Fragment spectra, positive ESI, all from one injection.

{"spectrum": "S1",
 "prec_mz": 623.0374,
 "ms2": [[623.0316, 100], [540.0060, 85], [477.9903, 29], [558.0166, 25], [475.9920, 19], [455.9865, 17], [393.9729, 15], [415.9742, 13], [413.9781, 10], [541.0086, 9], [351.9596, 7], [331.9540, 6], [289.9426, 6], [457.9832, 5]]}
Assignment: Likely inorganic or metal-containing ion. This scan alone may not settle the call. It comes off at 69 s.

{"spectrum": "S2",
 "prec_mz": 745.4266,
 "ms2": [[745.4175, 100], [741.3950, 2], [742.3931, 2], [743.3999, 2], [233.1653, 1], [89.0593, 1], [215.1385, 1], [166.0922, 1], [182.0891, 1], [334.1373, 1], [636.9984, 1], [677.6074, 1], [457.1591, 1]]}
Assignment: Best ion formula, uncertain: C32H66NaO17+. This ion alone may not settle the call. It comes off at 227 s.

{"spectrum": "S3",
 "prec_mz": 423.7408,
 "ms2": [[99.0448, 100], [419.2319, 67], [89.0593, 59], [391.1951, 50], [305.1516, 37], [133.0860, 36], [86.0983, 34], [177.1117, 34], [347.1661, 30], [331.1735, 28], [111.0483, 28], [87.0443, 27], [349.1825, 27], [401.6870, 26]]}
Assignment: Low-mass fragments fit 133.0860 C6H13O3+, 89.0593 C4H9O2+, 87.0443 C4H7O2+. Often a marker: 133.0860 (polyethylene glycol unit), 89.0593 (polyethylene glycol unit); isomers are possible. It comes off at 228 s.

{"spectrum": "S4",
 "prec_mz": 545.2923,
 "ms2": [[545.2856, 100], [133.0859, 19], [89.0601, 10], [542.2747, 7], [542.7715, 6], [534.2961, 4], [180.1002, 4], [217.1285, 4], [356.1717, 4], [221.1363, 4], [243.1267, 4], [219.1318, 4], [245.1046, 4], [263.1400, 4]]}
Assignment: Low-mass fragments fit 133.0859 C6H13O3+, 89.0601 C4H9O2+. Often a marker: 133.0859 (polyethylene glycol unit), 89.0601 (polyethylene glycol unit); isomers are possible. It comes off at 231 s.

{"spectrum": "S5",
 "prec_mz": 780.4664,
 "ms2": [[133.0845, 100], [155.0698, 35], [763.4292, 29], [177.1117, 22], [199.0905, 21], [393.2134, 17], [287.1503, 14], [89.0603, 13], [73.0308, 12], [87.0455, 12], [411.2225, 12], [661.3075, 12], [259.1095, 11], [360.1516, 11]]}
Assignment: Low-mass fragments fit 155.0698 C8H11O3+. It comes off at 226 s.

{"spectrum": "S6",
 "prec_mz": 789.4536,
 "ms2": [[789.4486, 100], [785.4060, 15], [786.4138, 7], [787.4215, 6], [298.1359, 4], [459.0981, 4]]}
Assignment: Best ion formula, uncertain: C34H70NaO18+. This scan alone may not settle the call. It comes off at 231 s.

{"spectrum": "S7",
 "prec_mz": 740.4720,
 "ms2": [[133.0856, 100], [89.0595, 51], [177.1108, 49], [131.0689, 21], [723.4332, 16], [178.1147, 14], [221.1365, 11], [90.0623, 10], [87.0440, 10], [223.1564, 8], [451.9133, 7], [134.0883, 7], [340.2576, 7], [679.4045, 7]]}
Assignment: Tentatively HO-PEG16-OH, OCCOCCOCCOCCOCCOCCOCCOCCOCCOCCOCCOCCOCCOCCOCCOCCO (C32H66O17, [M+NH4]+). This scan alone may not settle the call. It comes off at 226 s.
Peaks:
  87.0440: C4H7O2+
  89.0595: C4H9O2+
  133.0856: C6H13O3+
Chance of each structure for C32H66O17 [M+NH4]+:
  HO-PEG16-OH, OCCOCCOCCOCCOCCOCCOCCOCCOCCOCCOCCOCCOCCOCCOCCOCCO: 0.56
  other: 0.44

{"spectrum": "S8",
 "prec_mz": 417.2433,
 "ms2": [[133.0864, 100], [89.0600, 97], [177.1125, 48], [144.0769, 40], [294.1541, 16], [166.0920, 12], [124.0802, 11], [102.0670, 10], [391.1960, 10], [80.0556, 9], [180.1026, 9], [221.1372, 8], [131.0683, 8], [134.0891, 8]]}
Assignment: Reads as magnesium adduct ion (MgC13H37N4O9+). It comes off at 232 s.

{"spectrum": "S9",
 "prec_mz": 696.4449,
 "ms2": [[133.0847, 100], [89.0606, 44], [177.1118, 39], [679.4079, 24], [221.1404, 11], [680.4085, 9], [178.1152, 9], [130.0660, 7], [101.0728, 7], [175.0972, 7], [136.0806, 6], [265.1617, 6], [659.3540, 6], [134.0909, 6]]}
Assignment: Best ion formula, uncertain: C30H66NO16+. This scan alone may not settle the call. It comes off at 223 s.

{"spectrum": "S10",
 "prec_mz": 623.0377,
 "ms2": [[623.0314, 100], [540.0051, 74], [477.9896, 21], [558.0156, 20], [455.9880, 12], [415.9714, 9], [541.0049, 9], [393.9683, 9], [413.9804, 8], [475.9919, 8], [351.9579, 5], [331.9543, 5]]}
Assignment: Likely inorganic or metal-containing ion. This scan alone may not settle the call. It comes off at 225 s.

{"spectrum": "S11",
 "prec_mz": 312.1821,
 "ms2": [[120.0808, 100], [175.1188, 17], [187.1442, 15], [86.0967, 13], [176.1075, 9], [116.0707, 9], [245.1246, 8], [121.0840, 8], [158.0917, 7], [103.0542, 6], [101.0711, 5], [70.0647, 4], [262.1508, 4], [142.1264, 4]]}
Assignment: Low-mass fragments fit 120.0808 C8H10N+, 116.0707 C5H10NO2+, 103.0542 C8H7+, 101.0711 C4H9N2O+, 86.0967 C5H12N+. Often a marker: 120.0808 (phenylalanine immonium); isomers are possible. It comes off at 182 s.

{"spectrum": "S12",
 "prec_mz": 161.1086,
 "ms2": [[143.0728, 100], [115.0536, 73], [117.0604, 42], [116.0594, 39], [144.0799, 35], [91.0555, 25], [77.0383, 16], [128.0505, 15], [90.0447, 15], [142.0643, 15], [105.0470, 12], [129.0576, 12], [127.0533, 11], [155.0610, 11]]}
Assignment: Likely Tryptamine, NCCc1c[nH]c2ccccc12 (C10H12N2, [M+H]+). Class: Indoles and derivatives. It comes off at 160 s.
Peaks:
  77.0383: C6H5+ phenyl
  115.0536: C9H7+
  129.0576: C9H7N+•
  143.0728: C10H9N+•
  144.0799: C10H10N+
Chance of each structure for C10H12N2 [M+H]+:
  Tryptamine, NCCc1c[nH]c2ccccc12: 0.75
  other: 0.25

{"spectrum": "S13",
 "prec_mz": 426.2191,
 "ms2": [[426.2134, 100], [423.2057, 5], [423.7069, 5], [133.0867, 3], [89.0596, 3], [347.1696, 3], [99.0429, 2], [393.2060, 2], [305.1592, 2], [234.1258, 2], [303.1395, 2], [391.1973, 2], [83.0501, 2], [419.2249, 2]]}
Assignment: Low-mass fragments fit 89.0596 C4H9O2+. Often a marker: 89.0596 (polyethylene glycol unit); isomers are possible. It comes off at 228 s.

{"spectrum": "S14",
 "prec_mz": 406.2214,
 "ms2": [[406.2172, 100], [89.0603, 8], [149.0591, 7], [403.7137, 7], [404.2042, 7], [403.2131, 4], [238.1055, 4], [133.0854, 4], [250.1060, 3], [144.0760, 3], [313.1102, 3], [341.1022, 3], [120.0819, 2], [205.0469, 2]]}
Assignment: Low-mass fragments fit 133.0854 C6H13O3+. Often a marker: 133.0854 (polyethylene glycol unit); isomers are possible. It comes off at 229 s.

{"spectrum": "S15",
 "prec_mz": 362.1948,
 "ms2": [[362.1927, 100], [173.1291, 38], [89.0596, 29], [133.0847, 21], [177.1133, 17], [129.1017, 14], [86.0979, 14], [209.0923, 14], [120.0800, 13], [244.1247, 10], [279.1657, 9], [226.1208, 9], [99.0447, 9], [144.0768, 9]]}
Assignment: Low-mass fragments fit 144.0768 C5H10N3O2+, 129.1017 C6H13N2O+, 89.0596 C4H9O2+. Often a marker: 89.0596 (polyethylene glycol unit); isomers are possible. It comes off at 223 s.

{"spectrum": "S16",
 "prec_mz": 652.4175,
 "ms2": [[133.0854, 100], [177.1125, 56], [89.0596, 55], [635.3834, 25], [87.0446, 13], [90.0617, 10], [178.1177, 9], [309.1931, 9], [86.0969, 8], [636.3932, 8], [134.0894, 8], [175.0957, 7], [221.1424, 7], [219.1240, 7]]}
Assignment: Likely HO-PEG14-OH, OCCOCCOCCOCCOCCOCCOCCOCCOCCOCCOCCOCCOCCOCCO (C28H58O15, [M+NH4]+). It comes off at 219 s.
Peaks:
  87.0446: C4H7O2+
  89.0596: C4H9O2+ (*CCOCCO)
  133.0854: C6H13O3+ (*CCOCCOCCO)
  175.0957: C8H15O4+
  177.1125: C8H17O4+ (*CCOCCOCCOCCO)
  635.3834: C28H59O15+
Chance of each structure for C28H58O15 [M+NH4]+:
  HO-PEG14-OH, OCCOCCOCCOCCOCCOCCOCCOCCOCCOCCOCCOCCOCCOCCO: 0.85
  other: 0.15

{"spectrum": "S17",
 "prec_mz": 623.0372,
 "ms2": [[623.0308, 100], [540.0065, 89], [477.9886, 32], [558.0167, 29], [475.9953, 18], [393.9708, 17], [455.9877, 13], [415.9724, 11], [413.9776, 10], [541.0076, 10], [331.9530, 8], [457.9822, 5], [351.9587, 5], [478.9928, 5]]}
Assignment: Likely inorganic or metal-containing ion. This scan alone may not settle the call. It comes off at 34 s.

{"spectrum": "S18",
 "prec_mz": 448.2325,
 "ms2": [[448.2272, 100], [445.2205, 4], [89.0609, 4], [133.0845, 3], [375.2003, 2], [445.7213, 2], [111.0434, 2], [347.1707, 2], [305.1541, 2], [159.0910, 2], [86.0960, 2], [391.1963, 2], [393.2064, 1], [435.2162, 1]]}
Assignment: Low-mass fragments fit 86.0960 C5H12N+. Often a marker: 86.0960 (leucine or isoleucine immonium); isomers are possible. It comes off at 231 s.

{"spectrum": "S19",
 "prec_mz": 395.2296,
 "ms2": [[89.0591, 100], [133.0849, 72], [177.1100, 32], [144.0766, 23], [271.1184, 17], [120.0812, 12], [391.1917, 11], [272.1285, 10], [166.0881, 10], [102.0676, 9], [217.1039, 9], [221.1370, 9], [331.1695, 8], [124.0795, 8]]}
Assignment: Reads as magnesium adduct ion (MgC18H33N3O5+). It comes off at 229 s.

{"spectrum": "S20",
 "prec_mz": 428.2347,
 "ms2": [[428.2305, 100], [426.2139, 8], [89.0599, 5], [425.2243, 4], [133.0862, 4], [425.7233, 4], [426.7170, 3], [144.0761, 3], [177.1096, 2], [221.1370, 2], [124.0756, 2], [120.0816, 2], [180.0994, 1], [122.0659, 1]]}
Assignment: Best ion formula, uncertain: C22H30N5O4+. This scan alone may not settle the call. It comes off at 232 s.

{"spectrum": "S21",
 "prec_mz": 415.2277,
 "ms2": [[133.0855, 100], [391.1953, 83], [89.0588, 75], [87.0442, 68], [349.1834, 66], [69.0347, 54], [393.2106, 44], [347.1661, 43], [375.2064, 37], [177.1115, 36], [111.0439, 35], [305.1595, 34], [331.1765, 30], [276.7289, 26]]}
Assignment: Low-mass fragments fit 133.0855 C6H13O3+, 111.0439 C6H7O2+, 87.0442 C4H7O2+. Often a marker: 133.0855 (polyethylene glycol unit); isomers are possible. It comes off at 228 s.

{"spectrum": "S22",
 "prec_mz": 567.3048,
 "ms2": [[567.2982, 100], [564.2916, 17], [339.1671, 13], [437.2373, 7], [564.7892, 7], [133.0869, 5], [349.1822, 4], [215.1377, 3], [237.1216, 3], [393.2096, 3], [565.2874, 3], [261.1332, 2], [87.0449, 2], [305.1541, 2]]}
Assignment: Not annotated. It comes off at 233 s.

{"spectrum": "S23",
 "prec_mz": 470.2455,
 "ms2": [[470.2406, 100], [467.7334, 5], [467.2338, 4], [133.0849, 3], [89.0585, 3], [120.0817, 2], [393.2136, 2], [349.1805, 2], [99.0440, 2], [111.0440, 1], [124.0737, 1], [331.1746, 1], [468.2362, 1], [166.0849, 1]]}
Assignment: Low-mass fragments fit 111.0440 C6H7O2+, 99.0440 C5H7O2+. It comes off at 234 s.

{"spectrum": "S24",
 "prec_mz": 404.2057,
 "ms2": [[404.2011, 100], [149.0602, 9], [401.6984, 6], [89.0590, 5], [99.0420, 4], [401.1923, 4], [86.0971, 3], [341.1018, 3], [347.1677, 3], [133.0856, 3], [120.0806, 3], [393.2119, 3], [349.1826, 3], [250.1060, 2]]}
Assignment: Low-mass fragments fit 133.0856 C6H13O3+, 120.0806 C8H10N+. Often a marker: 133.0856 (polyethylene glycol unit), 120.0806 (phenylalanine immonium); isomers are possible. It comes off at 225 s.

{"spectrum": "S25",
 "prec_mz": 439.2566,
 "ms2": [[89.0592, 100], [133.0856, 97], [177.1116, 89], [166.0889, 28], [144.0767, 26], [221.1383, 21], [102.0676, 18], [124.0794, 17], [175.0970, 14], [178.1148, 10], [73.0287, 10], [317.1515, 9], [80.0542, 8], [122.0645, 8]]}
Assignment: Low-mass fragments fit 144.0767 C5H10N3O2+, 133.0856 C6H13O3+, 73.0287 C3H5O2+. Often a marker: 133.0856 (polyethylene glycol unit); isomers are possible. It comes off at 234 s.

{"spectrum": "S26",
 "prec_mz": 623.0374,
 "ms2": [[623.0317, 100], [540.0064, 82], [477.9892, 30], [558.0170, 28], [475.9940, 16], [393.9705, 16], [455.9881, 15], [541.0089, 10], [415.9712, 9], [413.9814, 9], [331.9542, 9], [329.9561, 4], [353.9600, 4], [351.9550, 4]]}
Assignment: Likely inorganic or metal-containing ion. This scan alone may not settle the call. It comes off at 194 s.

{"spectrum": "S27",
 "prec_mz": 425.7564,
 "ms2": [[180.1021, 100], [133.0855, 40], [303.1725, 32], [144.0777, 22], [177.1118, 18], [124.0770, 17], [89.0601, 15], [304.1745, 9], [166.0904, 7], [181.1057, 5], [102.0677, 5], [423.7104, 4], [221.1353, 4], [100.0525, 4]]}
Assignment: Low-mass fragments fit 133.0855 C6H13O3+, 89.0601 C4H9O2+. Often a marker: 133.0855 (polyethylene glycol unit); isomers are possible. It comes off at 232 s.

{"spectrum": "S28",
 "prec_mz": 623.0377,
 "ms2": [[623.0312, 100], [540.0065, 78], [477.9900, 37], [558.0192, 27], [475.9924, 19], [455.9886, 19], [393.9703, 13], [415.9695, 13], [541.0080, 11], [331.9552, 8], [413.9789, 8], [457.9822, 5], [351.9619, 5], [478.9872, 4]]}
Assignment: Likely inorganic or metal-containing ion. This scan alone may not settle the call. It comes off at 161 s.

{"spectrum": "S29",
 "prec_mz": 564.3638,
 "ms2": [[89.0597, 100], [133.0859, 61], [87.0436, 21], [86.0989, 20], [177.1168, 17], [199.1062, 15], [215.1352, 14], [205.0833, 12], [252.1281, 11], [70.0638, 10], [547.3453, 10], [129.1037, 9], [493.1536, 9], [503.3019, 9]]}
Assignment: Tentatively dodecaethylene glycol, OCCOCCOCCOCCOCCOCCOCCOCCOCCOCCOCCOCCO (C24H50O13, [M+NH4]+). It comes off at 210 s.
Peaks:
  87.0436: C4H7O2+
  89.0597: C4H9O2+
  133.0859: C6H13O3+
Chance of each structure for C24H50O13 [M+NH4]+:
  dodecaethylene glycol, OCCOCCOCCOCCOCCOCCOCCOCCOCCOCCOCCOCCO: 0.70
  COC(COCCOCCOCCOCCOCCOCCOCCOCCOCCOCCO)OC: 0.03
  other: 0.27

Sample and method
Species: Homo sapiens
MS platform: maXis
Clinical group: Crohn's disease
Material: feces
Dataset: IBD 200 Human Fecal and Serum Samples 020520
